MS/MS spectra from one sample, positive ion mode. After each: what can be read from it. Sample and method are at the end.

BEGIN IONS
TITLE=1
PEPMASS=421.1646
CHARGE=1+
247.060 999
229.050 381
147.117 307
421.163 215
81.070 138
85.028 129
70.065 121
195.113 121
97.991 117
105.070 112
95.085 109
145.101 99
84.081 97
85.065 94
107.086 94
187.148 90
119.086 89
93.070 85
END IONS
Small ions: 147.117 C11H15+, 145.101 C11H13+, 119.086 C9H11+, 107.086 C8H11+, 105.070 C8H9+, 95.085 C7H11+, 93.070 C7H9+, 85.065 C5H9O+, 85.028 C4H5O2+, 84.081 C5H10N+, 81.070 C6H9+, 70.065 C4H8N+. Ranked ion formulas (unconfirmed): C17H29N2O8S+ (100% of fragment height). Eluted at 4.5 min.

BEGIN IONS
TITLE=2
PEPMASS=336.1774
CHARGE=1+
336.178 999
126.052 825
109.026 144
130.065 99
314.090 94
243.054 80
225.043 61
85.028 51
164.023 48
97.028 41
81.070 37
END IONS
Ion C16H27NNaO5+, likely [M+Na]+ of C16H27NO5; structure open. This ion alone may not settle the call. Eluted at 4.5 min.
Fragment ions: 81.070 C6H9+ | 85.028 C4H5O2+ | 97.028 C5H5O2+ | 109.026 C4H6NaO2+ | 126.052 C4H9NNaO2+ | 130.065 C9H8N+ | 336.178 precursor

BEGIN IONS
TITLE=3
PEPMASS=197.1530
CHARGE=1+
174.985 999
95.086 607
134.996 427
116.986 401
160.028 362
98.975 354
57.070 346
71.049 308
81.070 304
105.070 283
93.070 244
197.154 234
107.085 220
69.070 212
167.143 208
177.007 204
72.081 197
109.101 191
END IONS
Precursor loses CH2O to 167.143. Small ions: 167.143 C11H19O+, 109.101 C8H13+, 107.085 C8H11+, 95.086 C7H11+, 93.070 C7H9+, 81.070 C6H9+, 71.049 C4H7O+, 69.070 C5H9+, 57.070 C4H9+. Eluted at 4.5 min.

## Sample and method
Source: Homo sapiens
Acquired on: Q Exactive
Study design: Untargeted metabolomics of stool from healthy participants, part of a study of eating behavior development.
Extract: ethanol-water (9:1)
Method: C18 RP-UHPLC, Q Exactive, positive mode
Clinical group: healthy
Material: stool
Title: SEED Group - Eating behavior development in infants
